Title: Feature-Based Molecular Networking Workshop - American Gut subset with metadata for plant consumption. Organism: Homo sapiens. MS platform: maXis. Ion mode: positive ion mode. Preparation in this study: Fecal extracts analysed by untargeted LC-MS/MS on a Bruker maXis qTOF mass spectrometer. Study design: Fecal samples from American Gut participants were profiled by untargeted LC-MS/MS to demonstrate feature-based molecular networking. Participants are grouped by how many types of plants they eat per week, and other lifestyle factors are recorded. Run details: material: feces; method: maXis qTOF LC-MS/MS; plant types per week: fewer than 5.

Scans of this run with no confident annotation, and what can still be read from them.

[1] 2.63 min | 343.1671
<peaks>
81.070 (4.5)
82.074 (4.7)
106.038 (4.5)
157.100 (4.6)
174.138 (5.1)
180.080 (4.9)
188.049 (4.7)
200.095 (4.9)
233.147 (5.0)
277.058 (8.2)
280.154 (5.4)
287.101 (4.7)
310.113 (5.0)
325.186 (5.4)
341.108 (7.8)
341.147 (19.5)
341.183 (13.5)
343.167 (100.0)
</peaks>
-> Low-mass fragments fit 81.070 C6H9+.

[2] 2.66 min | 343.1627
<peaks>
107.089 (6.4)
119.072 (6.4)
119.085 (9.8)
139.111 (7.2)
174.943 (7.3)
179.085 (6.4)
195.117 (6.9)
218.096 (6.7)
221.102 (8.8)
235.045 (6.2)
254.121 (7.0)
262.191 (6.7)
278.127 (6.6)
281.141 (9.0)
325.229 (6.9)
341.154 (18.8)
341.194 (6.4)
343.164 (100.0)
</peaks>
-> Ion formula C17H24N2NaO4+; adduct and structure open. This ion alone may not settle the call.

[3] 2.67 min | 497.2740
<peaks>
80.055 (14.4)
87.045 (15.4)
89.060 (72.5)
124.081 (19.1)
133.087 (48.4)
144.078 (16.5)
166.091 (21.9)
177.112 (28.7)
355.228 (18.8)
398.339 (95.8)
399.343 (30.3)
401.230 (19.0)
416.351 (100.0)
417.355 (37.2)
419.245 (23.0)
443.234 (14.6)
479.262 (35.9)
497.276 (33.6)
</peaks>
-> Tentative composition C26H41O9+. This scan alone may not settle the call. Much of the strong signal is not assigned to this ion.

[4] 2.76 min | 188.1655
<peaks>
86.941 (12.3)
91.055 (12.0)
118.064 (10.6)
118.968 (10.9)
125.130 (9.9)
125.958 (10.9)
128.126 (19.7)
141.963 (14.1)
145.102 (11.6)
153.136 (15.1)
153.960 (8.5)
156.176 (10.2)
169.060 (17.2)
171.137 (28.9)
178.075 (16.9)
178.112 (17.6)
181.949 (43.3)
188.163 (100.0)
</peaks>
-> Low-mass fragments fit 156.176 C10H22N+.

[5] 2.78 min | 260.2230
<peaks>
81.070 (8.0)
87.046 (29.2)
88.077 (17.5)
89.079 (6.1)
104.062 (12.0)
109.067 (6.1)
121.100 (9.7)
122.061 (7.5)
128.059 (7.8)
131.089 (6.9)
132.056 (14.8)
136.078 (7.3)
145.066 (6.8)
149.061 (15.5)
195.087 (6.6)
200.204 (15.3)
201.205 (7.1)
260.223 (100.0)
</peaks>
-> Tentative composition C14H30NO3+. This scan alone may not settle the call.

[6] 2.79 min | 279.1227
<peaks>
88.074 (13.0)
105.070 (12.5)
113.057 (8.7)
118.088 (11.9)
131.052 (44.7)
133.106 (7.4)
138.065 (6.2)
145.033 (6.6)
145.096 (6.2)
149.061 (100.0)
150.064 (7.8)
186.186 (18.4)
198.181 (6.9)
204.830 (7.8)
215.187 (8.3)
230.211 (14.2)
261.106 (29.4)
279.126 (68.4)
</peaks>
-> Tentative composition C15H19O5+.

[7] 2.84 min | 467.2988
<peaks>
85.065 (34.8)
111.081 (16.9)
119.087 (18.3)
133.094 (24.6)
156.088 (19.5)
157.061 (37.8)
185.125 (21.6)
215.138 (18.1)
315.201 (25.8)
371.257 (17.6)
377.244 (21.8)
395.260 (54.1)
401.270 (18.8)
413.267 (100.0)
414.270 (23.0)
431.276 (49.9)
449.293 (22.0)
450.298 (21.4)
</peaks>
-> Tentative composition C26H43O7+. This scan alone may not settle the call.

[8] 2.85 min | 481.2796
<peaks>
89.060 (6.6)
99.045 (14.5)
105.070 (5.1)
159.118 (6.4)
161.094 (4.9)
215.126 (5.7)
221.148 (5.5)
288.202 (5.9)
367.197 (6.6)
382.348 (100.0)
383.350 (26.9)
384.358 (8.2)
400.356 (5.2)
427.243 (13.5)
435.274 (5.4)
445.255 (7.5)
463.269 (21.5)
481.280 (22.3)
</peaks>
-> Neutral losses: H2O to 463.269. Low-mass fragments fit 159.118 C12H15+, 105.070 C8H9+, 99.045 C5H7O2+, 89.060 C4H9O2+.

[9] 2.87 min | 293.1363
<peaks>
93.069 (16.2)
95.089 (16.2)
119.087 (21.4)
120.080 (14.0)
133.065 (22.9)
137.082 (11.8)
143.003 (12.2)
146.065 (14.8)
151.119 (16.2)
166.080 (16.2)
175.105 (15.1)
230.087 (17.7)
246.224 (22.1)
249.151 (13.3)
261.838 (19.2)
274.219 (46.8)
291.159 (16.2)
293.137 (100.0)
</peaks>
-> Low-mass fragments fit 119.087 C9H11+.

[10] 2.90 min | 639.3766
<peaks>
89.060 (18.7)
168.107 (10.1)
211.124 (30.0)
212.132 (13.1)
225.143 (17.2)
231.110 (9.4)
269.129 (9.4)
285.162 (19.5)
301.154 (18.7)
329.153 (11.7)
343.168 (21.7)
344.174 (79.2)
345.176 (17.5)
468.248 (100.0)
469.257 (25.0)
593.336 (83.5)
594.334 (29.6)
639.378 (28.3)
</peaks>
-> Neutral losses: C2H6O to 593.336. Low-mass fragments fit 89.060 C4H9O2+. Often a marker: 89.060 (polyethylene glycol unit); isomers are possible.

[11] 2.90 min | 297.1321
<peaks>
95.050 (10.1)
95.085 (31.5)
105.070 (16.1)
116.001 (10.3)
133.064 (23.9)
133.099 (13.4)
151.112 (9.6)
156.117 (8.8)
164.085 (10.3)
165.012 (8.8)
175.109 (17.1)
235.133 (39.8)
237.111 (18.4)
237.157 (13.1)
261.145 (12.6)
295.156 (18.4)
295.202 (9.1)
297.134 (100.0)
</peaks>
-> Neutral losses: C2H4O2 to 237.111. Low-mass fragments fit 105.070 C8H9+.

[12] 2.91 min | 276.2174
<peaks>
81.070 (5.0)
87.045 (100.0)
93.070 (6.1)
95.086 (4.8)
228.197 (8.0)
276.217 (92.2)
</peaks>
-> Tentative formulas, best first: C14H30NO4+ (score 0.67, explains 65%). Under C14H30NO4+: fragment formulas: 228.197 C13H26NO2+, 95.086 C7H11+, 93.070 C7H9+, 87.045 C4H7O2+, 81.070 C6H9+.

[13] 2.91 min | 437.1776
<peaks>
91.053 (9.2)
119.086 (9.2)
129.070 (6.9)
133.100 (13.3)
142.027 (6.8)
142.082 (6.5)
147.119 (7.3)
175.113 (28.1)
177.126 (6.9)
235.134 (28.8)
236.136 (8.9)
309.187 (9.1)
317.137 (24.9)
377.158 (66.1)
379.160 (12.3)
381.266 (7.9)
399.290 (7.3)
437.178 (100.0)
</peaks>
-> Tentative composition C20H30NaO9+.
Annotated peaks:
  119.086 = C9H11+
  129.070 = C10H9+
  133.100 = C10H13+
  142.027 = C6H6O4+•
  175.113 = C12H15O+
  177.126 = C10H18NaO+
  235.134 = C14H19O3+
  377.158 = C18H26NaO7+ (loss of C2H4O2)
  437.178 = C20H30NaO9+ (precursor)

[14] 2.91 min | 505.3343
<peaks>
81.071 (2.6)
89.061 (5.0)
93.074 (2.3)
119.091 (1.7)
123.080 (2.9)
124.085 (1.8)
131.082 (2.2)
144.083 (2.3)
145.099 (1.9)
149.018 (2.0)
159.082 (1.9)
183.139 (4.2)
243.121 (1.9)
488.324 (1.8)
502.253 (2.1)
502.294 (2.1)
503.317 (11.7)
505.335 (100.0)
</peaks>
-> Low-mass fragments fit 131.082 C5H11N2O2+, 81.071 C6H9+.

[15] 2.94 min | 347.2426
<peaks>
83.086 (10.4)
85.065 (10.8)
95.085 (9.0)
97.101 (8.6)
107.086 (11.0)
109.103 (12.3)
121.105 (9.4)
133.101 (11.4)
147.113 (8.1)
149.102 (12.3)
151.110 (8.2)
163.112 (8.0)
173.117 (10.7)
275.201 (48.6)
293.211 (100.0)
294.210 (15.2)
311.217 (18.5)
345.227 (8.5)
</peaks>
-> Tentative composition C18H35O6+. Likely class: Fatty Acyls.
Structure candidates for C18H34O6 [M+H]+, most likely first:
  Phloionic acid, O=C(O)CCCCCCCC(O)C(O)CCCCCCCC(=O)O 0.38
  CCCCCC(O)C(O)C1OC1C(O)CCCCCCCC(=O)O 0.03
  none of these 0.59
Annotated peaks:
  83.086 = C6H11+
  85.065 = C5H9O+
  95.085 = C7H11+
  97.101 = C7H13+
  107.086 = C8H11+
  133.101 = C10H13+
  163.112 = C11H15O+
  173.117 = C9H17O3+
  275.201 = C18H27O2+ (loss of H8O4)
  293.211 = C18H29O3+ (loss of 3 H2O)

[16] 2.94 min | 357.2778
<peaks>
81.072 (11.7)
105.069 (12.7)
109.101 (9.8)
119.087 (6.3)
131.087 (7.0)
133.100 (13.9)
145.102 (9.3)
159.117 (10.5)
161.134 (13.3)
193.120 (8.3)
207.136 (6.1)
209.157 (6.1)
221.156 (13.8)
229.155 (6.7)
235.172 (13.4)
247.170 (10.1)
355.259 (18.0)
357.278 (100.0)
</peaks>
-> Ion formula C24H37O2+; adduct and structure open. This scan alone may not settle the call.

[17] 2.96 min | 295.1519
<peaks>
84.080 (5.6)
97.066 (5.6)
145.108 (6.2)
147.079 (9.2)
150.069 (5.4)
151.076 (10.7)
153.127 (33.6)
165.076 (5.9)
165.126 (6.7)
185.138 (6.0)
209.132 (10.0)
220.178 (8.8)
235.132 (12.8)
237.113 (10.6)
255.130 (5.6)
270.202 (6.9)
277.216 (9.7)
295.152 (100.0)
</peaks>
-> Neutral losses: C2H4O2 to 235.132. Low-mass fragments fit 145.108 C5H13N4O+, 97.066 C6H9O+, 84.080 C5H10N+. Often a marker: 84.080 (lysine or pipecolate immonium); isomers are possible.

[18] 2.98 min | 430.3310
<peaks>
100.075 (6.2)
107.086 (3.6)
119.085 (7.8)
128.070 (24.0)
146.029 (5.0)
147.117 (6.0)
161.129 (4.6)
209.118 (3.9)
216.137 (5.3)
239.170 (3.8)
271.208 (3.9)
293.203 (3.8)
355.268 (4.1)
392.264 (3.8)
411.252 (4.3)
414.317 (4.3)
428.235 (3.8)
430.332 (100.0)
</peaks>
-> Tentative composition C27H44NO3+. This scan alone may not settle the call.

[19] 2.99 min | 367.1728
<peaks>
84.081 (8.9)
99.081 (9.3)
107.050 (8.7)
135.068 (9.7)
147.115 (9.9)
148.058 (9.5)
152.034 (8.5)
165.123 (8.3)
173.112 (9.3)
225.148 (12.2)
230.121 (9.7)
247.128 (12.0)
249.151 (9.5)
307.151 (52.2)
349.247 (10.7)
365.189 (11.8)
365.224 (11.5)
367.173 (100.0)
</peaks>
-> Neutral losses: C2H4O2 to 307.151. Low-mass fragments fit 165.123 C6H17N2O3+, 99.081 C6H11O+, 84.081 C5H10N+. Often a marker: 84.081 (lysine or pipecolate immonium); isomers are possible.

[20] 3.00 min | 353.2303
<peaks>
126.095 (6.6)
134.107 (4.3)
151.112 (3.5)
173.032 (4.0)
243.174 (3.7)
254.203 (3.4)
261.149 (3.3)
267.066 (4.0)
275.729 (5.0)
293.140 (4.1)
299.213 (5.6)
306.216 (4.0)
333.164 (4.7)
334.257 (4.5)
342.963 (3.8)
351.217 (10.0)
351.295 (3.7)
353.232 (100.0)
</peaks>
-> No confident match or formula.

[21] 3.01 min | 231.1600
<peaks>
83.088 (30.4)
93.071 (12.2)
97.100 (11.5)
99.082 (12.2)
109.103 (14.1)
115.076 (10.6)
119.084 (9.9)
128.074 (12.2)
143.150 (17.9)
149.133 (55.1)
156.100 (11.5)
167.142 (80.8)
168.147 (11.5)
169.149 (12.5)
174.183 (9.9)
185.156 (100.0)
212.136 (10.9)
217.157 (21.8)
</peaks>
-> Tentative composition C12H23O4+. This scan alone may not settle the call.

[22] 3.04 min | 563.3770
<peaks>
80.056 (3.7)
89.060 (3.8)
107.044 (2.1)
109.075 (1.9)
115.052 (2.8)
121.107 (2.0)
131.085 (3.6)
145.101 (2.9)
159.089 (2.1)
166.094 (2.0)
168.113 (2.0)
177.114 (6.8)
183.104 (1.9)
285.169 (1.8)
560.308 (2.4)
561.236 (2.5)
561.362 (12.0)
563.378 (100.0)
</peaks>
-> Low-mass fragments fit 89.060 C4H9O2+. Often a marker: 89.060 (polyethylene glycol unit); isomers are possible.

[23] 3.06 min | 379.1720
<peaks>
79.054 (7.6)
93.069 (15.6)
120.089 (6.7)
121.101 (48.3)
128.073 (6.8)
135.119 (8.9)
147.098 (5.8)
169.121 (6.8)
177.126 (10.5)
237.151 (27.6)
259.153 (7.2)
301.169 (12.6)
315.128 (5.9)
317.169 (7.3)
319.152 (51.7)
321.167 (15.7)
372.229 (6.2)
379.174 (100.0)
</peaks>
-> Ion C18H28NaO7+, likely [M+Na]+ of C18H28O7; structure open. Likely class: Carboxylic acids and derivatives. This scan alone may not settle the call.
Annotated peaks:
  79.054 = C6H7+
  93.069 = C7H9+
  121.101 = C9H13+
  169.121 = C8H18NaO2+
  177.126 = C10H18NaO+
  237.151 = C14H21O3+
  319.152 = C16H24NaO5+ (loss of C2H4O2)
  321.167 = C16H26NaO5+ (loss of C2H2O2)
  379.174 = C18H28NaO7+ (precursor)

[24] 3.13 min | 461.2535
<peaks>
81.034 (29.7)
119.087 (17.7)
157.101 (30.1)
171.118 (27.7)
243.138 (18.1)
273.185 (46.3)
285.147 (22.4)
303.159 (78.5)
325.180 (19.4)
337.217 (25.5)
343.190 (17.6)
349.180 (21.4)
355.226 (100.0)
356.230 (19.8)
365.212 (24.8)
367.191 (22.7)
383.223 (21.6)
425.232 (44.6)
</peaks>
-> Ion C26H37O7+, likely [M+H]+ of C26H36O7; structure open.
Annotated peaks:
  81.034 = C5H5O+
  119.087 = C9H11+
  157.101 = C12H13+
  171.118 = C13H15+
  243.138 = C16H19O2+
  273.185 = C18H25O2+
  285.147 = C18H21O3+
  303.159 = C18H23O4+
  325.180 = C21H25O3+
  337.217 = C23H29O2+
  343.190 = C21H27O4+
  349.180 = C23H25O3+
  355.226 = C23H31O3+
  365.212 = C24H29O3+ (loss of C2H8O4)
  367.191 = C23H27O4+ (loss of C3H10O3)
  383.223 = C24H31O4+ (loss of C2H6O3)
  425.232 = C26H33O5+ (loss of 2 H2O)

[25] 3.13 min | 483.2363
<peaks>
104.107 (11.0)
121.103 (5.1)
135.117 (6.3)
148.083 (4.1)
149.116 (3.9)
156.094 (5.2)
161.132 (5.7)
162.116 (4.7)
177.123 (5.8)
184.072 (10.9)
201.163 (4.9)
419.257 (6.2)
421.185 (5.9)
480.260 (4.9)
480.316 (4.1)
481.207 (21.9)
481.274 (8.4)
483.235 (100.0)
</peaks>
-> Low-mass fragments fit 135.117 C10H15+, 104.107 C5H14NO+. Often a marker: 104.107 (choline); isomers are possible.
